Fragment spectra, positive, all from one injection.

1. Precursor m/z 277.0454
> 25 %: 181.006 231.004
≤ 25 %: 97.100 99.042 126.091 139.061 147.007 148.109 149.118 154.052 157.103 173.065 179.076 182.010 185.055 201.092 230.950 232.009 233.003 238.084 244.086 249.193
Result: Mass differences fit C2H6O to 231.004. Formula: undetermined. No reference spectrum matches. RT 3.7 min.

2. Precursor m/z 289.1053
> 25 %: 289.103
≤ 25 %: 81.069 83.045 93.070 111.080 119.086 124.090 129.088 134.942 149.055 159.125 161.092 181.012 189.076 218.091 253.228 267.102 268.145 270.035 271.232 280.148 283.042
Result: Low-mass fragments fit 161.092 C6H13N2O3+, 93.070 C7H9+. Formula: undetermined. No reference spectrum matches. RT 4.8 min.

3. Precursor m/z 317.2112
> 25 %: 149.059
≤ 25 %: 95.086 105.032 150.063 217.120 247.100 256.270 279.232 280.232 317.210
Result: Ion formula C20H29O3+; adduct and structure open. This scan alone may not settle the call. RT 5.1 min.
Possible structures for C20H28O3 [M+H]+ (probability): CC(C)c1cc(C=O)c(C2(C)CCCC(C)(C)C2C=O)cc1O: 0.09 | CC1C2=CC(=O)OC2=CC2C1CC(O)C1C(C)(C)CCCC21C: 0.03 | none of these: 0.88
Peak formulas, by exact mass: 149.059 C9H9O2+ | 317.210 C20H29O3+ (precursor)

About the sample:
Organism or sample type: Homo sapiens
Instrument: maXis
Material: feces
Dataset: Danone fermentation study
MassIVE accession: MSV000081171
